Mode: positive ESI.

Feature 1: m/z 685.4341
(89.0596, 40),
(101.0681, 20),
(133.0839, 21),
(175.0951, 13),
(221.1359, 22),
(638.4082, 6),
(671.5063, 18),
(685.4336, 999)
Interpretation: Composition C42H63NaO4P+; not identified further. This ion alone may not settle the call. Retention 720 s.

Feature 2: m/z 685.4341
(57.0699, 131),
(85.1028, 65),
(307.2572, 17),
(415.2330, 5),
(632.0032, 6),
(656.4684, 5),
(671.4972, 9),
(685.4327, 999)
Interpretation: Ion C42H63NaO4P+, likely [M+Na]+ of C42H63O4P; structure open. This ion alone may not settle the call. Confidence 0.72. Retention 720 s.
Assigned peaks: 57.0699 C4H9+ | 685.4327 C42H63NaO4P+ (precursor)

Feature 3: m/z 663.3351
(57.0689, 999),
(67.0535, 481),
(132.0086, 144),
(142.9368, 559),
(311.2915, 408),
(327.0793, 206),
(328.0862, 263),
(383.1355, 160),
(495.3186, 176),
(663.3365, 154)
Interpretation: Fragments with one fitting formula: 67.0535 C5H7+. Retention 706 s.

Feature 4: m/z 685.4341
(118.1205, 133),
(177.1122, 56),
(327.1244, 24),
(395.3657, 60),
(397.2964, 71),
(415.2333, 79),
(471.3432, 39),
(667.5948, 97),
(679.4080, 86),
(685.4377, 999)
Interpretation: Composition C42H63NaO4P+; not identified further. This ion alone may not settle the call. Retention 718 s.

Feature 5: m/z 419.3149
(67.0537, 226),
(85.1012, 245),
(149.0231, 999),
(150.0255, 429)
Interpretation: Tentative composition C26H43O4+. Likely class: Benzene and substituted derivatives. Confidence 0.89. Retention 709 s.
Assigned peaks: 67.0537 C5H7+ | 85.1012 C6H13+ | 149.0231 C8H5O3+
Structure candidates for C26H42O4 [M+H]+, most likely first: Diisononyl phthalate, CC(C)CCCCCCOC(=O)c1ccccc1C(=O)OCCCCCCC(C)C (0.26) | Octyl decyl phthalate, CCCCCCCCCCOC(=O)c1ccccc1C(=O)OCCCCCCCC (0.05) | bis(2-ethylheptyl) benzene-1,2-dicarboxylate, CCCCCC(CC)COC(=O)c1ccccc1C(=O)OCC(CC)CCCCC (0.04) | CCCCCCCCCCCCOC(=O)c1ccccc1C(=O)OC(CC)C(C)C (0.03) | Dinonyl phthalate, CCCCCCCCCOC(=O)c1ccccc1C(=O)OCCCCCCCCC (0.03) | none of these (0.59)

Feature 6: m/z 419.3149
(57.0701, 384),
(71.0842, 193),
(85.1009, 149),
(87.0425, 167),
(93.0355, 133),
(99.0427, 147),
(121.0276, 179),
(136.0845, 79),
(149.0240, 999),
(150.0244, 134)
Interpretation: Tentatively Diisononyl phthalate, CC(C)CCCCCCOC(=O)c1ccccc1C(=O)OCCCCCCC(C)C or a related isomer (C26H42O4, [M+H]+). Likely class: Benzene and substituted derivatives. Confidence 0.58. Retention 704 s.
Assigned peaks: 57.0701 C4H9+ | 85.1009 C6H13+ | 121.0276 C7H5O2+ | 149.0240 C8H5O3+
Structure candidates for C26H42O4 [M+H]+, most likely first: Diisononyl phthalate, CC(C)CCCCCCOC(=O)c1ccccc1C(=O)OCCCCCCC(C)C (0.58) | CC(C)CCCCCCCOC(=O)c1ccccc1C(=O)OCCCCCC(C)C (0.06) | Dinonyl phthalate, CCCCCCCCCOC(=O)c1ccccc1C(=O)OCCCCCCCCC (0.05) | Bis(3,5,5-trimethylhexyl) phthalate, CC(CCOC(=O)c1ccccc1C(=O)OCCC(C)CC(C)(C)C)CC(C)(C)C (0.05) | CC(C)CCCCCCCCOC(=O)c1ccccc1C(=O)OCCCCC(C)C (0.04) | none of these (0.22)

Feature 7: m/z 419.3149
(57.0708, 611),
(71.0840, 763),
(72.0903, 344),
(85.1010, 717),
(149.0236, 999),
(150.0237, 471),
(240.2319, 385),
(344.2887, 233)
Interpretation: Ion C26H43O4+, likely [M+H]+ of C26H42O4; structure open. Likely class: Benzene and substituted derivatives. A better scan would help confirm this. Confidence 0.93. Retention 718 s.
Assigned peaks: 57.0708 C4H9+ | 85.1010 C6H13+ | 149.0236 C8H5O3+

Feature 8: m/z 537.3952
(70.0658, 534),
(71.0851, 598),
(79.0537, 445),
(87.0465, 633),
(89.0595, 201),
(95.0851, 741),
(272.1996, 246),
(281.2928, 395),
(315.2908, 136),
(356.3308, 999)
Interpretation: Fragments with one fitting formula: 95.0851 C7H11+, 89.0595 C4H9O2+, 79.0537 C6H7+, 71.0851 C5H11+, 70.0658 C4H8N+. Commonly read as 89.0595 (polyethylene glycol unit), 70.0658 (proline immonium), though other structures fit. Retention 710 s.

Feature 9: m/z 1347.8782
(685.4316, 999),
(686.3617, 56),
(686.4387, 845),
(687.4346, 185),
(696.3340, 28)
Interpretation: Composition C84H126NaO8P2+; not identified further. This ion alone may not settle the call. Some main peaks are unassigned, so the spectrum may be mixed. Retention 722 s.

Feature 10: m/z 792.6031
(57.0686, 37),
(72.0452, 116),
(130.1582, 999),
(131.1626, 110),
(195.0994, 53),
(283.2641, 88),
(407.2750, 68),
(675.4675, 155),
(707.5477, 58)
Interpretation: Fragments with one fitting formula: 130.1582 C8H20N+, 72.0452 C3H6NO+. Retention 723 s.

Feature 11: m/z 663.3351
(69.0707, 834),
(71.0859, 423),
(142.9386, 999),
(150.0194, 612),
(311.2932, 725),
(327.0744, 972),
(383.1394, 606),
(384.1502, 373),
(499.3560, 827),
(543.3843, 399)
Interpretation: Fragments with one fitting formula: 71.0859 C5H11+, 69.0707 C5H9+. Retention 703 s.

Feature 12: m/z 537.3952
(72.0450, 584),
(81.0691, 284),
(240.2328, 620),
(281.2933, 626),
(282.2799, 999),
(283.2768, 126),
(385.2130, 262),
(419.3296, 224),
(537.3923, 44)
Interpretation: Tentative composition C35H53O4+. A better scan would help confirm this. Some main peaks are unassigned, so the spectrum may be mixed. Retention 710 s.

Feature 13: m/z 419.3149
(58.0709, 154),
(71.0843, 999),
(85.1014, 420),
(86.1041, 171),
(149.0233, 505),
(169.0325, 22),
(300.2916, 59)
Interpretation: Composition C26H43O4+; not identified further. A better scan would help confirm this. Retention 708 s.

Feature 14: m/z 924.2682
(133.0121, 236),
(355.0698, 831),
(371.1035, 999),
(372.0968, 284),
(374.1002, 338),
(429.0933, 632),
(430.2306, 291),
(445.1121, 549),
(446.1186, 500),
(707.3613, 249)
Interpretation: Reads as siloxane background ion. A better scan would help confirm this. Confidence 0.93. Retention 707 s.

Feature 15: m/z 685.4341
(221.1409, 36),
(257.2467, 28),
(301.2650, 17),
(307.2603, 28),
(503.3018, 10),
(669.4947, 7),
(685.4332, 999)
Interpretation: Composition C42H63NaO4P+; not identified further. This ion alone may not settle the call. Retention 721 s.

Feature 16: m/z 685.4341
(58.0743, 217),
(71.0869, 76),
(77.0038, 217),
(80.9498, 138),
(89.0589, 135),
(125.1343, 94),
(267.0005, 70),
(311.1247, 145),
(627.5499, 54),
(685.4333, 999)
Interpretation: Tentative composition C42H63NaO4P+. This ion alone may not settle the call. Retention 718 s.

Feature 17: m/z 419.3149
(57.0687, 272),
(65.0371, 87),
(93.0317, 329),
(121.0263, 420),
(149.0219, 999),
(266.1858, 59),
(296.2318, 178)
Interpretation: Composition C26H43O4+; not identified further. A better scan would help confirm this. Retention 702 s.

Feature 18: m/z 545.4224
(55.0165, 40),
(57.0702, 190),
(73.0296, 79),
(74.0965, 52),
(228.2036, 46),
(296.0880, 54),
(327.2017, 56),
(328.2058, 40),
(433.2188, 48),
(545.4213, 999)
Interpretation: Fragments with one fitting formula: 74.0965 C4H12N+, 57.0702 C4H9+. Retention 708 s.

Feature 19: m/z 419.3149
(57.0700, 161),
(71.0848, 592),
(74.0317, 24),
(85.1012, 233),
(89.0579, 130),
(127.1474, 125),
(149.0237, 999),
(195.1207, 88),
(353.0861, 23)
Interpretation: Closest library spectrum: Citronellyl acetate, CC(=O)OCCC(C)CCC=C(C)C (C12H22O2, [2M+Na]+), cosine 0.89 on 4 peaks; too weak to name it. Tentative formulas, best first: C26H43O4+ (score 0.86, explains 76%). Under C26H43O4+: main product ions: 149.0237 C8H5O3+, 127.1474 C9H19+, 85.1012 C6H13+, 71.0848 C5H11+, 57.0700 C4H9+. Retention 713 s.

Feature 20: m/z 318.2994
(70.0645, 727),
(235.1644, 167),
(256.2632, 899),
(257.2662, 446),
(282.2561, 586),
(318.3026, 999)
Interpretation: Tentative formulas, best first: C18H40NO3+ (score 0.35, explains 70%). Fragments with one fitting formula: 70.0645 C4H8N+. Commonly read as 70.0645 (proline immonium), though other structures fit. Retention 719 s.

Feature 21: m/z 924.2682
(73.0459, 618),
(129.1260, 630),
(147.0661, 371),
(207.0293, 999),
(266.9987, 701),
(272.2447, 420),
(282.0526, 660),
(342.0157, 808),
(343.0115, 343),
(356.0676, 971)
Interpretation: Reads as siloxane background ion. A better scan would help confirm this. Confidence 0.93. Retention 714 s.

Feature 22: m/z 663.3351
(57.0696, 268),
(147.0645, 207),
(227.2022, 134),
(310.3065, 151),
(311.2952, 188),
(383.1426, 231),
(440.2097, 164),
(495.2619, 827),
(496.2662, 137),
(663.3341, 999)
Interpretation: Fragments with one fitting formula: 57.0696 C4H9+. Retention 706 s.

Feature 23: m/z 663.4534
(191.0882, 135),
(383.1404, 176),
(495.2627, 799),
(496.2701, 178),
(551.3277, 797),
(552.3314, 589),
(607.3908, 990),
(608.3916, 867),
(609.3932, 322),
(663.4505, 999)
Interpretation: Ion C42H64O4P+, likely [M+H]+ of C42H63O4P; structure open. A better scan would help confirm this. Confidence 0.74. Retention 717 s.
Assigned peaks: 383.1404 C22H24O4P+ | 495.2627 C30H40O4P+ | 551.3277 C34H48O4P+ | 607.3908 C38H56O4P+ | 663.4505 C42H64O4P+ (precursor)

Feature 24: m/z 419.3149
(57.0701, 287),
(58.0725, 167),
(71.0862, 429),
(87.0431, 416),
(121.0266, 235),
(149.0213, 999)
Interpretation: Composition C26H43O4+; not identified further. A better scan would help confirm this. Some main peaks are unassigned, so the spectrum may be mixed. Retention 718 s.

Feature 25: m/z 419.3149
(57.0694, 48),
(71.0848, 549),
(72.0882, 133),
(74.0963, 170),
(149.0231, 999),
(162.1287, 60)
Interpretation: Tentatively Diisononyl phthalate, CC(C)CCCCCCOC(=O)c1ccccc1C(=O)OCCCCCCC(C)C or a related isomer (C26H42O4, [M+H]+). Likely class: Benzene and substituted derivatives. Confidence 0.57. Retention 702 s.
Assigned peaks: 57.0694 C4H9+ | 71.0848 C5H11+ | 149.0231 C8H5O3+
Structure candidates for C26H42O4 [M+H]+, most likely first: Diisononyl phthalate, CC(C)CCCCCCOC(=O)c1ccccc1C(=O)OCCCCCCC(C)C (0.57) | Bis(3,5,5-trimethylhexyl) phthalate, CC(CCOC(=O)c1ccccc1C(=O)OCCC(C)CC(C)(C)C)CC(C)(C)C (0.07) | CC(C)CCCCCCCOC(=O)c1ccccc1C(=O)OCCCCCC(C)C (0.05) | bis(2,6-dimethylheptyl) benzene-1,2-dicarboxylate, CC(C)CCCC(C)COC(=O)c1ccccc1C(=O)OCC(C)CCCC(C)C (0.03) | none of these (0.28)

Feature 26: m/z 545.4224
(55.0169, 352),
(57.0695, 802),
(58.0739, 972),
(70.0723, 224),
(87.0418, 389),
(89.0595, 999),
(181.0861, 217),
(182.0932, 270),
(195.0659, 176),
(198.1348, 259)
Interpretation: Fragments with one fitting formula: 89.0595 C4H9O2+, 57.0695 C4H9+. Commonly read as 89.0595 (polyethylene glycol unit), though other structures fit. Retention 706 s.

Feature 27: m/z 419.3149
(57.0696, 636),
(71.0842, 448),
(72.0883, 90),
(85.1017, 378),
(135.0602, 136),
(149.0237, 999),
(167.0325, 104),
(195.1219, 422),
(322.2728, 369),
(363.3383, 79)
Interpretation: Ion C26H43O4+, likely [M+H]+ of C26H42O4; structure open. Likely class: Benzene and substituted derivatives. A better scan would help confirm this. Confidence 0.77. Retention 712 s.
Assigned peaks: 57.0696 C4H9+ | 85.1017 C6H13+ | 149.0237 C8H5O3+
Structure candidates for C26H42O4 [M+H]+, most likely first: Diisononyl phthalate, CC(C)CCCCCCOC(=O)c1ccccc1C(=O)OCCCCCCC(C)C (0.27) | Octyl decyl phthalate, CCCCCCCCCCOC(=O)c1ccccc1C(=O)OCCCCCCCC (0.04) | Dinonyl phthalate, CCCCCCCCCOC(=O)c1ccccc1C(=O)OCCCCCCCCC (0.03) | none of these (0.66)

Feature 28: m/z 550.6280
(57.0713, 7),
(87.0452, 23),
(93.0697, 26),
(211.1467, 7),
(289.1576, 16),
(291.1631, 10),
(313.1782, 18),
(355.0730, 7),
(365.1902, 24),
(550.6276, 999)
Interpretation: Tentative composition C38H80N+. Retention 703 s.

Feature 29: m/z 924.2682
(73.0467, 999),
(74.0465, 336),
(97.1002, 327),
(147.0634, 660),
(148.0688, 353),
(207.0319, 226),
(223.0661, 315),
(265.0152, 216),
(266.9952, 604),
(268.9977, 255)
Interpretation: Fragments with one fitting formula: 97.1002 C7H13+. Retention 707 s.

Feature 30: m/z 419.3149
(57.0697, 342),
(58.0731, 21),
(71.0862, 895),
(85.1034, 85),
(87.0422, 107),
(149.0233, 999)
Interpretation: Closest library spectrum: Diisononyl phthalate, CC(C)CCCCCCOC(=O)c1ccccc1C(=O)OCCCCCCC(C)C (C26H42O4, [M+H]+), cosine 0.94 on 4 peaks; too weak to name it. Tentative formulas, best first: C26H43O4+ (score 0.76, explains 77%). Top candidate: [M+H]+ of C26H42O4. Under C26H43O4+: assigned ions: 149.0233 C8H5O3+, 71.0862 C5H11+, 57.0697 C4H9+. Retention 710 s.

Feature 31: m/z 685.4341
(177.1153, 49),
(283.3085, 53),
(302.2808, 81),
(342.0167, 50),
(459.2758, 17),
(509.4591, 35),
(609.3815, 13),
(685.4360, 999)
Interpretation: Composition C42H63NaO4P+; not identified further. This ion alone may not settle the call. Retention 724 s.

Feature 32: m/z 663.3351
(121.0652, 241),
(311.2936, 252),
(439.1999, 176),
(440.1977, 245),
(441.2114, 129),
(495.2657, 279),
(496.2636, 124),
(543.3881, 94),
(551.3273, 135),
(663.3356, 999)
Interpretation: Tentative composition C31H47N6O10+. This spectrum alone may not be enough to confirm it. Confidence 0.51. Retention 713 s.
Assigned peaks: 121.0652 C8H9O+ | 311.2936 C20H39O2+ | 439.1999 C28H27N2O3+ | 440.1977 C15H30N5O10+ | 495.2657 C20H39N4O10+ | 663.3356 C31H47N6O10+ (precursor)

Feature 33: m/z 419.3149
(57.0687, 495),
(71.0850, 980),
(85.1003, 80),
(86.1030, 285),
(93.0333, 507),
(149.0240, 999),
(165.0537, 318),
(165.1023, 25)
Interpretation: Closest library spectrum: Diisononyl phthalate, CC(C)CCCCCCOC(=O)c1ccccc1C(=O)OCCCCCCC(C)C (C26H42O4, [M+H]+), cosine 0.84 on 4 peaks; too weak to name it. Tentative formulas, best first: C26H43O4+ (score 0.83, explains 72%). Top candidate: [M+H]+ of C26H42O4. Under C26H43O4+: assigned ions: 165.0537 C9H9O3+, 149.0240 C8H5O3+, 93.0333 C6H5O+, 85.1003 C6H13+, 71.0850 C5H11+. Retention 710 s.

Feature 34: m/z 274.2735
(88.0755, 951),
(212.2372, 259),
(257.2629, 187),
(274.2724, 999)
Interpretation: Composition C16H36NO2+; not identified further. Confidence 0.92. Retention 715 s.
Assigned peaks: 88.0755 C4H10NO+ | 212.2372 C14H30N+ | 274.2724 C16H36NO2+ (precursor)
Structure candidates, most likely first: Palmitic acid, CCCCCCCCCCCCCCCC(=O)O as [M+NH4]+ (0.26) | Lauryldiethanolamine, CCCCCCCCCCCCN(CCO)CCO as [M+H]+ (0.06) | none of these (0.68)

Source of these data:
MS platform: 6545 Q-TOF LC/MS
Run type: blank
Method: Agilent 6545 Q-TOF LC/MS
Title: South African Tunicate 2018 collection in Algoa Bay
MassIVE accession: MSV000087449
